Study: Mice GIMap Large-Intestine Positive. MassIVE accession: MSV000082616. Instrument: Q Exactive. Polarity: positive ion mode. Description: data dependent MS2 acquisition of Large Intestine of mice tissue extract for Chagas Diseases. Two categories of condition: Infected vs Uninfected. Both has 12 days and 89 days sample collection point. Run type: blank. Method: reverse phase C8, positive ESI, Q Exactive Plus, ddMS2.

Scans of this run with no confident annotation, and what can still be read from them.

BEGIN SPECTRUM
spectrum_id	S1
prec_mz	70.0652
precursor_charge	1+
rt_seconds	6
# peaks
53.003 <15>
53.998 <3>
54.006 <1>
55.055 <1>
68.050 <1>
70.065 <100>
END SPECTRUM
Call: Tentative composition C4H8N+.

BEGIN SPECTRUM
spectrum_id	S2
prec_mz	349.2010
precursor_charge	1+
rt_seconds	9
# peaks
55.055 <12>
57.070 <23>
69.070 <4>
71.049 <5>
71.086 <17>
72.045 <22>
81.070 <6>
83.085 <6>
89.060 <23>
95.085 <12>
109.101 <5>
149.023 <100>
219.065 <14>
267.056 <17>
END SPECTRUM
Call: Low-mass fragments fit 109.101 C8H13+, 95.085 C7H11+, 89.060 C4H9O2+, 83.085 C6H11+, 81.070 C6H9+, 72.045 C3H6NO+, 71.086 C5H11+, 71.049 C4H7O+, 57.070 C4H9+, 55.055 C4H7+. Possible markers: 89.060 (polyethylene glycol unit).

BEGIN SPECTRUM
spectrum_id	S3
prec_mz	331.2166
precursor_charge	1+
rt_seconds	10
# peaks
57.070 <8> (C4H9+)
67.054 <4> (C5H7+)
71.086 <5> (C5H11+)
81.070 <6> (C6H9+)
95.085 <5> (C7H11+)
109.101 <3> (C8H13+)
113.060 <5>
134.097 <5> (C9H12N+)
158.097 <6> (C11H12N+)
174.128 <25> (C12H16N+)
301.170 <17> (C21H21N2+ (C2H6 lost))
315.186 <5> (C22H23N2+ (CH4 lost))
316.194 <6> (C22H24N2+•)
331.217 <100> (precursor)
END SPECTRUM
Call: [M+H]+ of C23H26N2; best candidate, uncertain: Leucomalachite green, CN(C)c1ccc(C(c2ccccc2)c2ccc(N(C)C)cc2)cc1. Confidence 0.56.
Ranked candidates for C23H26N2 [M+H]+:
0.56 Leucomalachite green, CN(C)c1ccc(C(c2ccccc2)c2ccc(N(C)C)cc2)cc1
0.44 none of these

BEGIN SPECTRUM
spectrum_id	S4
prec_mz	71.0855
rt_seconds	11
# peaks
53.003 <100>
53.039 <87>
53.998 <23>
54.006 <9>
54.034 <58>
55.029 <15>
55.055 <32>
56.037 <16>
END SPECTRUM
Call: Composition C5H11+; not identified further. Possibly formed in the source.

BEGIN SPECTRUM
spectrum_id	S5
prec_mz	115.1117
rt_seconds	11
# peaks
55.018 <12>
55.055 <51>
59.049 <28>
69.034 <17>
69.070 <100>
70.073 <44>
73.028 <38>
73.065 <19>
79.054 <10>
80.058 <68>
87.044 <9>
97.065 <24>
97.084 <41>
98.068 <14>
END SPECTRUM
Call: Tentative composition C7H15O+. This spectrum alone may not be enough to confirm it.

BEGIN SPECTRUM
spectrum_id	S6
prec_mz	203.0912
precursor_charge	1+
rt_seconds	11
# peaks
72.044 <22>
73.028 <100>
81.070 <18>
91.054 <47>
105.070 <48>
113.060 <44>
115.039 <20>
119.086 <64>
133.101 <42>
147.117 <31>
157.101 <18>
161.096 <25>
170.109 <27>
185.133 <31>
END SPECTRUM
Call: Low-mass fragments fit 133.101 C10H13+, 115.039 C5H7O3+, 113.060 C6H9O2+, 81.070 C6H9+, 73.028 C3H5O2+, 72.044 C3H6NO+.

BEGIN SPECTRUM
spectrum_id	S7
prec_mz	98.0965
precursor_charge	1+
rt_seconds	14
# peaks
54.034 <5> (C3H4N+ (C3H8 lost))
55.055 <7> (C4H7+ (C2H5N lost))
56.050 <42> (C3H6N+ (C3H6 lost))
57.045 <21>
57.053 <3>
70.029 <4>
70.065 <18> (C4H8N+ (C2H4 lost))
71.060 <15>
71.069 <4>
72.937 <4>
79.054 <6>
81.045 <28>
81.070 <17> (C6H9+ (NH3 lost))
98.096 <100> (precursor)
END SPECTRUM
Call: C6H12N+; most likely C6H11N as [M+H]+. No structure assigned. Confidence 0.84.
Ranked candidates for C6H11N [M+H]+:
0.06 2-ethylbutanenitrile, CCC(C#N)CC
0.05 4-propyl-2,3-dihydroazete, CCCC1=NCC1
0.89 none of these

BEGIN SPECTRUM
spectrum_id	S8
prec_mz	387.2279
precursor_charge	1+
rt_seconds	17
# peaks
74.096 <100> (C4H12N+)
212.107 <5> (C14H14NO+)
268.097 <85>
286.108 <18> (C16H16NO4+)
314.139 <17> (C18H20NO4+ (C4H11N lost))
END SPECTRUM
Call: C22H31N2O4+; most likely C22H30N2O4 as [M+H]+. No structure assigned. Confidence 0.89.

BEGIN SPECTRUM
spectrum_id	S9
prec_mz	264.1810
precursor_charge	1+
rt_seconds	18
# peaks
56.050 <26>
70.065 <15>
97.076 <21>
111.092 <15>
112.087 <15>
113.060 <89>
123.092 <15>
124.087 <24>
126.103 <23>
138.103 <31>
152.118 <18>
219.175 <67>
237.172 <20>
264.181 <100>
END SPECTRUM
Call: Low-mass fragments fit 152.118 C8H14N3+, 138.103 C7H12N3+, 126.103 C6H12N3+, 124.087 C6H10N3+, 123.092 C7H11N2+, 112.087 C5H10N3+, 111.092 C6H11N2+, 97.076 C5H9N2+, 70.065 C4H8N+, 56.050 C3H6N+. Possible markers: 70.065 (proline immonium).

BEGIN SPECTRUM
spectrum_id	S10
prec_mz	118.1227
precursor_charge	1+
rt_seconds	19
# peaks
55.055 <39> (C4H7+ (C2H9NO lost))
56.050 <5> (C3H6N+ (C3H10O lost))
58.065 <44> (C3H8N+ (C3H8O lost))
59.049 <5> (C3H7O+ (C3H9N lost))
59.073 <12>
60.081 <5> (C3H10N+ (C3H6O lost))
72.081 <92> (C4H10N+ (C2H6O lost))
73.065 <16> (C4H9O+ (C2H7N lost))
75.055 <16>
76.076 <6> (C3H10NO+ (C3H6 lost))
88.076 <5> (C4H10NO+ (C2H6 lost))
100.076 <14>
100.112 <100> (C6H14N+ (H2O lost))
118.123 <75> (precursor)
END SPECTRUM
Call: [M+H]+ of C6H15NO, probably N,N-Diethylethanolamine, CCN(CC)CCO. Confidence 0.78.
Ranked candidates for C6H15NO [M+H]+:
0.78 N,N-Diethylethanolamine, CCN(CC)CCO
0.22 none of these

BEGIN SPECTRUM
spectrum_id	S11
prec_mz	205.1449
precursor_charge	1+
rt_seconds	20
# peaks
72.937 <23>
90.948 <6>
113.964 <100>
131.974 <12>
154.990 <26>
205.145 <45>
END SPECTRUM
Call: Reads as inorganic or metal-containing ion. Confidence 0.80.

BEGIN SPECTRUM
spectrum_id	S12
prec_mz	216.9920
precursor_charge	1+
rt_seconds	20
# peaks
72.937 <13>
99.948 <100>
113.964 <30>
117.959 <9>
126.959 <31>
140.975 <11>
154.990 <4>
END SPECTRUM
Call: Reads as inorganic or metal-containing ion. Confidence 0.80.

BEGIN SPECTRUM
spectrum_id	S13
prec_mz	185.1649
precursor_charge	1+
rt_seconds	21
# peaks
56.050 <15> (C3H6N+)
58.065 <6> (C3H8N+)
59.061 <8> (C2H7N2+)
70.065 <9> (C4H8N+)
72.044 <5> (C3H6NO+)
72.081 <5> (C4H10N+)
73.076 <7> (C3H9N2+)
97.076 <6> (C5H9N2+ (C5H12O lost))
111.092 <5> (C6H11N2+ (C4H10O lost))
125.107 <5> (C7H13N2+ (C3H8O lost))
167.118 <10>
167.154 <7> (C10H19N2+ (H2O lost))
168.138 <5> (C10H18NO+ (NH3 lost))
185.165 <100> (precursor)
END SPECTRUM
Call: Tentative composition C10H21N2O+. Confidence 0.69.

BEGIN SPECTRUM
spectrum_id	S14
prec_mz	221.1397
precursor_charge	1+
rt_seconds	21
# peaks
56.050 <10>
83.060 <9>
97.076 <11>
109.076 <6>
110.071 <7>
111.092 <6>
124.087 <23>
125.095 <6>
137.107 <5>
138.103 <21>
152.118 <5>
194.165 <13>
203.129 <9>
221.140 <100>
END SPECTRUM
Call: Losses from the precursor: H2O to 203.129. Low-mass fragments fit 152.118 C8H14N3+, 138.103 C7H12N3+, 137.107 C8H13N2+, 124.087 C6H10N3+, 111.092 C6H11N2+, 110.071 C5H8N3+, 109.076 C6H9N2+, 97.076 C5H9N2+, 83.060 C4H7N2+, 56.050 C3H6N+. Possible markers: 110.071 (histidine immonium).

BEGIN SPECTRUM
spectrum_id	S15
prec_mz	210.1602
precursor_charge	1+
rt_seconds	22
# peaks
56.050 <100> (C3H6N+)
58.065 <33> (C3H8N+)
70.065 <55> (C4H8N+)
73.076 <35> (C3H9N2+)
83.060 <40> (C4H7N2+)
97.076 <57> (C5H9N2+)
111.092 <58> (C6H11N2+ (C5H9NO lost))
124.087 <46> (C6H10N3+ (C5H10O lost))
125.108 <37> (C7H13N2+ (C4H7NO lost))
138.102 <56> (C7H12N3+ (C4H8O lost))
139.087 <44> (C7H11N2O+ (C4H9N lost))
140.118 <34> (C7H14N3+ (C4H6O lost))
152.118 <63> (C8H14N3+ (C3H6O lost))
161.037 <40>
END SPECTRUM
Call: C11H20N3O+; most likely C11H19N3O as [M+H]+. No structure assigned. Confidence 0.80.

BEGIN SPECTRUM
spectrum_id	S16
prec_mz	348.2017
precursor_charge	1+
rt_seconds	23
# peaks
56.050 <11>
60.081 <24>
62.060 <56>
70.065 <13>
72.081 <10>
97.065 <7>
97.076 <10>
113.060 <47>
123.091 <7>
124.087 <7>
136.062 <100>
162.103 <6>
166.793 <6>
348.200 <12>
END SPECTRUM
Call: Low-mass fragments fit 162.103 C9H12N3+, 136.062 C5H6N5+, 124.087 C6H10N3+, 123.091 C7H11N2+, 113.060 C6H9O2+, 97.076 C5H9N2+, 97.065 C6H9O+, 72.081 C4H10N+, 70.065 C4H8N+, 62.060 C2H8NO+, 60.081 C3H10N+, 56.050 C3H6N+. Possible markers: 136.062 (protonated adenine).

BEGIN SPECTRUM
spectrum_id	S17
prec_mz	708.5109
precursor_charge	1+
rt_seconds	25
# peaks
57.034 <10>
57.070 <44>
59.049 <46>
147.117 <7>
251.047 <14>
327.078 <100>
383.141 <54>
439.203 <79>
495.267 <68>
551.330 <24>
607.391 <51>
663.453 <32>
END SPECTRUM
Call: Losses from the precursor: C2H7N to 663.453. Low-mass fragments fit 147.117 C11H15+, 59.049 C3H7O+, 57.070 C4H9+, 57.034 C3H5O+.

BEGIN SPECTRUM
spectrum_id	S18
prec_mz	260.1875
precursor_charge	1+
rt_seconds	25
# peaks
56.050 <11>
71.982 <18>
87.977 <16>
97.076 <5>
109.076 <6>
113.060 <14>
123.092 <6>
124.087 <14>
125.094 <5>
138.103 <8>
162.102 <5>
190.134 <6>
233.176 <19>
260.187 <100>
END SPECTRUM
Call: Losses from the precursor: HCN to 233.176. Low-mass fragments fit 162.102 C9H12N3+, 138.103 C7H12N3+, 124.087 C6H10N3+, 123.092 C7H11N2+, 113.060 C6H9O2+, 109.076 C6H9N2+, 97.076 C5H9N2+, 56.050 C3H6N+.

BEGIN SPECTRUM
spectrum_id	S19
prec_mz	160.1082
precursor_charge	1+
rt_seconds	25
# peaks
56.050 <100> (C3H6N+)
58.065 <28> (C3H8N+)
60.056 <16>
72.081 <23> (C4H10N+ (C2H4N2O2 lost))
86.097 <16> (C5H12N+ (CH2N2O2 lost))
99.055 <17> (C4H7N2O+ (C2H7NO lost))
100.075 <18> (C5H10NO+ (CH4N2O lost))
101.060 <16> (C5H9O2+ (CH5N3 lost))
101.071 <21> (C4H9N2O+ (C2H5NO lost))
102.055 <20> (C4H8NO2+ (C2H6N2 lost))
115.087 <19> (C5H11N2O+ (CH3NO lost))
129.066 <16> (C5H9N2O2+ (CH5N lost))
142.123 <36>
143.081 <17> (C6H11N2O2+ (NH3 lost))
END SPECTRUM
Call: C6H14N3O2+; most likely C6H13N3O2 as [M+H]+. No structure assigned. Confidence 0.90.

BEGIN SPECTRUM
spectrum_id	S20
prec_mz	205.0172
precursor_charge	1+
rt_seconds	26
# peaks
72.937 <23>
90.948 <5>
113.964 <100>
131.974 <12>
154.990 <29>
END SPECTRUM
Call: Reads as inorganic or metal-containing ion. Confidence 0.80.

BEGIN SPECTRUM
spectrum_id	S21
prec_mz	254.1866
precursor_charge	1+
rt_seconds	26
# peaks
56.050 <26> (C3H6N+)
58.065 <14> (C3H8N+)
70.065 <21> (C4H8N+)
73.076 <15> (C3H9N2+)
84.081 <6> (C5H10N+)
97.076 <16> (C5H9N2+)
111.092 <6> (C6H11N2+)
114.091 <6> (C6H12NO+)
121.930 <7>
124.087 <7> (C6H10N3+)
195.149 <6> (C11H19N2O+ (C2H5NO lost))
236.177 <7>
237.196 <7>
254.187 <100> (precursor)
END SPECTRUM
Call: Tentative composition C13H24N3O2+. Confidence 0.53.
Ranked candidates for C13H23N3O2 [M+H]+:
0.04 CCN1CC2(C1)CN(C(C)=O)CC1CC(O)CN12
0.04 CCN1CC2CC(O)CN2C2(C1)CN(C(C)=O)C2
0.03 CN1CC2COCCN2C2(C1)CN(C1COC1)C2
0.89 none of these

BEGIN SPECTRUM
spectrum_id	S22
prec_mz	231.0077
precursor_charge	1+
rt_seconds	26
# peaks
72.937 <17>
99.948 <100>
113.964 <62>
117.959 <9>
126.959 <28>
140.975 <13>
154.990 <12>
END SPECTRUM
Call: Reads as inorganic or metal-containing ion. Confidence 0.80.

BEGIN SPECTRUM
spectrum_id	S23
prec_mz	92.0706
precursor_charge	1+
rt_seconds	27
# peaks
56.050 <52> (C3H6N+ (2 H2O lost))
74.060 <100> (C3H8NO+ (H2O lost))
92.071 <70> (precursor)
END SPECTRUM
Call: [M+H]+ of C3H9NO2; best candidate, uncertain: Serinol, NC(CO)CO. Confidence 0.63.
Ranked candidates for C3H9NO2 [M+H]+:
0.63 Serinol, NC(CO)CO
0.21 3-aminopropane-1,2-diol, NCC(O)CO
0.16 none of these

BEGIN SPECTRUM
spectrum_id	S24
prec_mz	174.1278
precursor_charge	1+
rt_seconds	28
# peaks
56.050 <9> (C3H6N+)
58.065 <6> (C3H8N+)
59.061 <6>
72.081 <5> (C4H10N+)
86.060 <5>
115.076 <11>
118.065 <12> (C8H8N+ (C4H8 lost))
132.081 <27> (C9H10N+ (C3H6 lost))
144.081 <7> (C10H10N+ (C2H6 lost))
145.089 <7> (C10H11N+•)
146.097 <12> (C10H12N+ (C2H4 lost))
158.097 <5> (C11H12N+ (CH4 lost))
159.104 <10> (C11H13N+•)
174.128 <100> (precursor)
END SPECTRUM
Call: C12H16N+; most likely C12H15N as [M+H]+. No structure assigned. Confidence 0.79.
Ranked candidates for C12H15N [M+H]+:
0.26 2,2,4-Trimethyl-1,2-dihydroquinoline, CC1=CC(C)(C)Nc2ccccc21
0.13 Argimycin PVI, CC=CC=C1C=CC2=NCCCC12
0.04 CC1Cc2cccc3c2N1C(C)C3
0.57 none of these

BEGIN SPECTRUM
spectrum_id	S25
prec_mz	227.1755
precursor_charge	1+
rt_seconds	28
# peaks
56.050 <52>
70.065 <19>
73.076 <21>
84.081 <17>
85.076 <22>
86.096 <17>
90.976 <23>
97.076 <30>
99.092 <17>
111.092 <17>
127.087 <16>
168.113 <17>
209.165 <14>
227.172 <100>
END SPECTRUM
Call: Losses from the precursor: H2O to 209.165. Low-mass fragments fit 168.113 C8H14N3O+, 127.087 C6H11N2O+, 111.092 C6H11N2+, 99.092 C5H11N2+, 97.076 C5H9N2+, 86.096 C5H12N+, 85.076 C4H9N2+, 84.081 C5H10N+, 73.076 C3H9N2+, 70.065 C4H8N+, 56.050 C3H6N+. Possible markers: 86.096 (leucine or isoleucine immonium), 84.081 (lysine or pipecolate immonium), 70.065 (proline immonium).

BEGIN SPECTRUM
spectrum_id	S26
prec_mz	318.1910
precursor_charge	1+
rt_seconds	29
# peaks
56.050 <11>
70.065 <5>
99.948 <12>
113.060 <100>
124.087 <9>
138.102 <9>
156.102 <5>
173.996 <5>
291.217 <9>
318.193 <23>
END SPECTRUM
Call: Candidate ion formulas, none certain: C15H28NO6+ (score 0.10, explains 37%). Low-mass fragments fit 156.102 C8H14NO2+, 138.102 C7H12N3+, 124.087 C6H10N3+, 113.060 C6H9O2+, 56.050 C3H6N+.

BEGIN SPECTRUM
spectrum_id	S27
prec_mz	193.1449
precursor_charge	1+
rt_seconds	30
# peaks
56.050 <10> (C3H6N+)
83.060 <8> (C4H7N2+)
97.076 <8> (C5H9N2+ (C5H8N2 lost))
109.076 <8> (C6H9N2+ (C4H8N2 lost))
111.092 <8> (C6H11N2+ (C4H6N2 lost))
115.964 <17>
123.092 <9> (C7H11N2+ (C3H6N2 lost))
124.087 <17> (C6H10N3+ (C4H7N lost))
138.103 <7> (C7H12N3+ (C3H5N lost))
139.110 <9>
166.134 <27> (C9H16N3+ (HCN lost))
175.098 <8>
176.118 <6> (C10H14N3+ (NH3 lost))
193.145 <100> (precursor)
END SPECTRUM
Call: Tentative composition C10H17N4+. This spectrum alone may not be enough to confirm it. Confidence 0.84.

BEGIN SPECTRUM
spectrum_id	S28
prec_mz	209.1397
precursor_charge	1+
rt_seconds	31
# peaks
56.050 <19> (C3H6N+)
70.065 <11> (C4H8N+)
97.076 <12> (C5H9N2+)
109.076 <11> (C6H9N2+)
111.092 <11> (C6H11N2+ (C4H6N2O lost))
117.960 <11>
117.995 <17>
123.092 <13> (C7H11N2+ (C3H6N2O lost))
138.103 <17> (C7H12N3+ (C3H5NO lost))
150.102 <12> (C8H12N3+ (C2H5NO lost))
151.087 <29> (C8H11N2O+ (C2H6N2 lost))
182.129 <12> (C9H16N3O+ (HCN lost))
182.165 <20>
209.140 <100> (precursor)
END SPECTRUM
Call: Tentative composition C10H17N4O+. This ion alone may not settle the call. Confidence 0.90.

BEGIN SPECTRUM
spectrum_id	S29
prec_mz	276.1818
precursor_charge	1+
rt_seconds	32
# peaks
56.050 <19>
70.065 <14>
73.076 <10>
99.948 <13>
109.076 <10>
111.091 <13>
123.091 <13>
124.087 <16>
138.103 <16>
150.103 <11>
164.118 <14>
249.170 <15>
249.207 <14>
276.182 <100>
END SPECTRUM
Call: Candidate ion formulas, none certain: C14H22N5O+ (score 0.27, explains 85%). Losses from the precursor: HCN to 249.170. Low-mass fragments fit 164.118 C9H14N3+, 150.103 C8H12N3+, 138.103 C7H12N3+, 124.087 C6H10N3+, 123.091 C7H11N2+, 111.091 C6H11N2+, 109.076 C6H9N2+, 73.076 C3H9N2+, 70.065 C4H8N+, 56.050 C3H6N+. Possible markers: 70.065 (proline immonium).
